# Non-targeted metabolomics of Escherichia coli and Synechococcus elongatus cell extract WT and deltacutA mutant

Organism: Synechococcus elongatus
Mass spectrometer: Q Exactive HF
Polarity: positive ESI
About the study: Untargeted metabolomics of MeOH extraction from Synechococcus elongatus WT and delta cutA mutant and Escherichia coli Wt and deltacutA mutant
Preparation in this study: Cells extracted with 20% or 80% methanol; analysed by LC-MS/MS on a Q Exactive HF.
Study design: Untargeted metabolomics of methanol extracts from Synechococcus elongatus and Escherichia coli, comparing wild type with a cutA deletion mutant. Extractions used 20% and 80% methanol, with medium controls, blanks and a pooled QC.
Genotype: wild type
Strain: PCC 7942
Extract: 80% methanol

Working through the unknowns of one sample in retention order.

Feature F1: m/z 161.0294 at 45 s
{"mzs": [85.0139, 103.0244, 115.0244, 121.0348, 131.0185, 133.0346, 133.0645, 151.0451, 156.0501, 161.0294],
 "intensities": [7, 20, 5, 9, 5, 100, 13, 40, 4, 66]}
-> Likely magnesium adduct ion: MgC4H9O5+. Estimated probability 0.94.

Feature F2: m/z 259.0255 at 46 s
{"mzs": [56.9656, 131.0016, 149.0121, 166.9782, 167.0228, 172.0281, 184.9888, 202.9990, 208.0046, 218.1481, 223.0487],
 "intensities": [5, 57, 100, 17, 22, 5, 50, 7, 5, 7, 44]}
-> Likely metal adduct ion. Estimated probability 0.63.

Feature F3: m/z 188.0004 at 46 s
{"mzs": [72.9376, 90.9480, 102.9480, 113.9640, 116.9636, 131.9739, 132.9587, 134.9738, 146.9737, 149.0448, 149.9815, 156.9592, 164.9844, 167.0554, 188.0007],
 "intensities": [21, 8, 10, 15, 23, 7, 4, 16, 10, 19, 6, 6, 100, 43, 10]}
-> Likely inorganic or metal-containing ion. Estimated probability 0.80.

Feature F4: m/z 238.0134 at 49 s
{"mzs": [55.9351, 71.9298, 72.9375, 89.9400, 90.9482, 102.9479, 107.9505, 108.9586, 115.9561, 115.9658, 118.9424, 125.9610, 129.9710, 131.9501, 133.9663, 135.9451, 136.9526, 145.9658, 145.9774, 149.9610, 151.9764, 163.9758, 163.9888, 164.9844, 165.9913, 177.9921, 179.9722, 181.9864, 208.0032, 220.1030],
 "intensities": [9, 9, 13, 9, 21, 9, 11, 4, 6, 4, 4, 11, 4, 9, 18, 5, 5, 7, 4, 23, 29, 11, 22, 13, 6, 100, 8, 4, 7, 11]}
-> Likely inorganic or metal-containing ion. Estimated probability 0.80.

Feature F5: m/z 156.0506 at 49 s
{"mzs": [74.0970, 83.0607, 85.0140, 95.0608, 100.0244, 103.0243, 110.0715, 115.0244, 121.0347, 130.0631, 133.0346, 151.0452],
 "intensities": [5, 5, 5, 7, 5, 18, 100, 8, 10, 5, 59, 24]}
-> Likely magnesium adduct ion: MgC5H10NO3+. Estimated probability 0.52.

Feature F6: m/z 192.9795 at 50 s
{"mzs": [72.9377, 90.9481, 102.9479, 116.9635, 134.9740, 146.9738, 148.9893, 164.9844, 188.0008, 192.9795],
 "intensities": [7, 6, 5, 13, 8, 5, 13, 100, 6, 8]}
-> Likely inorganic or metal-containing ion. Estimated probability 0.80.

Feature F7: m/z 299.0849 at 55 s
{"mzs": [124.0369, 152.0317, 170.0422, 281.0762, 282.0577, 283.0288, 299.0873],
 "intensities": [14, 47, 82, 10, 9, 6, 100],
 "label": ["C4H7NNaO2+", "C5H7NNaO3+", "C5H9NNaO4+", "", "", "", "C10H16N2NaO7+ precursor"]}
-> Tentatively .gamma.-Glutamyl-L-glutamic Acid, NC(CCC(=O)NC(CCC(=O)O)C(=O)O)C(=O)O (C10H16N2O7, [M+Na]+). Estimated probability 0.68.
Candidates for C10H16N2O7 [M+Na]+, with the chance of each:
  68% .gamma.-Glutamyl-L-glutamic Acid, NC(CCC(=O)NC(CCC(=O)O)C(=O)O)C(=O)O
  23% Glu-glu, NC(CCC(=O)O)C(=O)NC(CCC(=O)O)C(=O)O
  9% something else

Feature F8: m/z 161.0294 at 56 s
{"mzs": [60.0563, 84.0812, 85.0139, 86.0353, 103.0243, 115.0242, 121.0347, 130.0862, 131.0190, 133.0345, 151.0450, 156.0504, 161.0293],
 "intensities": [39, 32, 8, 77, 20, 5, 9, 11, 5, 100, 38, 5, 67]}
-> Likely magnesium adduct ion: MgC4H9O5+. A better scan would help confirm this. Estimated probability 0.92.

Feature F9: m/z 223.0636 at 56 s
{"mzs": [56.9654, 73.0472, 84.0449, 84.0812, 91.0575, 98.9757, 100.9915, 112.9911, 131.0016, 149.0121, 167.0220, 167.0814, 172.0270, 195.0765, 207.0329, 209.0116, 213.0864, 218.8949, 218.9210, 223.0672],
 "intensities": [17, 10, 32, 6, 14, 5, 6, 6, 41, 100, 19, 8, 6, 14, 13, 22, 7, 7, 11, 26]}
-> Fragments with one fitting formula: 84.0812 C5H10N+, 84.0449 C4H6NO+. Often a marker: 84.0449 (glutamate or glutamine fragment); isomers are possible. No formula scored well. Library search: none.

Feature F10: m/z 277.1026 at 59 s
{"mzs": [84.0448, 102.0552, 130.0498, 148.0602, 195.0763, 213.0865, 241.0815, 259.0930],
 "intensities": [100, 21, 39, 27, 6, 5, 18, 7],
 "label": ["C4H6NO+", "C4H8NO2+", "C5H8NO3+", "C5H10NO4+", "C9H11N2O3+ (loss of CH6O4)", "C9H13N2O4+ (loss of CH2O2 + H2O)", "", "C10H15N2O6+ (loss of H2O)"]}
-> [M+H]+ of C10H16N2O7, probably .gamma.-Glutamyl-L-glutamic Acid, NC(CCC(=O)NC(CCC(=O)O)C(=O)O)C(=O)O. Likely class: Carboxylic acids and derivatives. Estimated probability 0.80.
Candidates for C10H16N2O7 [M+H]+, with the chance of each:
  80% .gamma.-Glutamyl-L-glutamic Acid, NC(CCC(=O)NC(CCC(=O)O)C(=O)O)C(=O)O
  5% Glu-glu, NC(CCC(=O)O)C(=O)NC(CCC(=O)O)C(=O)O
  15% something else

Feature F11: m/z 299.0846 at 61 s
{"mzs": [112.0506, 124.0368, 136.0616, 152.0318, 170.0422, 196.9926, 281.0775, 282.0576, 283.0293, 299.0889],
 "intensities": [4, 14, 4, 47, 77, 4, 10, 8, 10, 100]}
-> Losses from the precursor: C5H7NO3 to 170.0422. Fragments with one fitting formula: 136.0616 C5H6N5+, 112.0506 C4H6N3O+. No formula scored well. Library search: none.

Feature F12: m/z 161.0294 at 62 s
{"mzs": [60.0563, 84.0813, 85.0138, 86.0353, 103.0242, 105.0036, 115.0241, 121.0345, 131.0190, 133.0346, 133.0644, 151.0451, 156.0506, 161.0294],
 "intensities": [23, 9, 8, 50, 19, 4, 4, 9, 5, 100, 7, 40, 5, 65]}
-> Likely magnesium adduct ion: MgC4H9O5+. A better scan would help confirm this. Estimated probability 0.92.

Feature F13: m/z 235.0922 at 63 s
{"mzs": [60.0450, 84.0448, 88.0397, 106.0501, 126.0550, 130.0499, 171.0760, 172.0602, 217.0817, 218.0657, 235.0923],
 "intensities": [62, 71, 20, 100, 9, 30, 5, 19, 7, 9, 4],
 "label": ["C2H6NO+", "C4H6NO+", "C3H6NO2+", "C3H8NO3+", "C6H8NO2+", "C5H8NO3+", "C7H11N2O3+ (loss of CH2O2 + H2O)", "C7H10NO4+ (loss of CH5NO2)", "C8H13N2O5+ (loss of H2O)", "C8H12NO6+ (loss of NH3)", "C8H15N2O6+ precursor"]}
-> [M+H]+ of C8H14N2O6; a weak lead is H-glu-ser-oh, NC(CCC(=O)O)C(=O)NC(CO)C(=O)O or something close to it. Estimated probability 0.68.
Candidates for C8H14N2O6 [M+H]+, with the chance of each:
  68% H-glu-ser-oh, NC(CCC(=O)O)C(=O)NC(CO)C(=O)O
  3% NC(CCC(=O)NC(CO)C(=O)O)C(=O)O
  29% something else

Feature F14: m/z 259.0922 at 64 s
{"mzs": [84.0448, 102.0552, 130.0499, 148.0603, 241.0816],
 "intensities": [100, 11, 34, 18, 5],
 "label": ["C4H6NO+", "C4H8NO2+", "C5H8NO3+", "C5H10NO4+", "C10H13N2O5+ (loss of H2O)"]}
-> [M+H-H2O]+ of C10H16N2O7; a weak lead is Glu-glu, NC(CCC(=O)O)C(=O)NC(CCC(=O)O)C(=O)O or something close to it. Likely class: Carboxylic acids and derivatives. Estimated probability 0.54.
Candidates, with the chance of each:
  54% Glu-glu, NC(CCC(=O)O)C(=O)NC(CCC(=O)O)C(=O)O as [M+H-H2O]+
  17% PyroGlu-Glu, O=C(O)CCC(NC(=O)C1CCC(=O)N1)C(=O)O as [M+H]+
  8% .gamma.-Glutamyl-L-glutamic Acid, NC(CCC(=O)NC(CCC(=O)O)C(=O)O)C(=O)O as [M+H-H2O]+
  21% something else

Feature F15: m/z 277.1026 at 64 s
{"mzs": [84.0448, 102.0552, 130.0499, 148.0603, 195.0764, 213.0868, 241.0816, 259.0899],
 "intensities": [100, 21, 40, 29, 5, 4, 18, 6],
 "label": ["C4H6NO+", "C4H8NO2+", "C5H8NO3+", "C5H10NO4+", "C9H11N2O3+ (loss of CH6O4)", "C9H13N2O4+ (loss of CH2O2 + H2O)", "C10H13N2O5+ (loss of 2 H2O)", ""]}
-> [M+H]+ of C10H16N2O7, probably .gamma.-Glutamyl-L-glutamic Acid, NC(CCC(=O)NC(CCC(=O)O)C(=O)O)C(=O)O. Likely class: Carboxylic acids and derivatives. Estimated probability 0.81.
Candidates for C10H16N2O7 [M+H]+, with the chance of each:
  81% .gamma.-Glutamyl-L-glutamic Acid, NC(CCC(=O)NC(CCC(=O)O)C(=O)O)C(=O)O
  5% Glu-glu, NC(CCC(=O)O)C(=O)NC(CCC(=O)O)C(=O)O
  14% something else
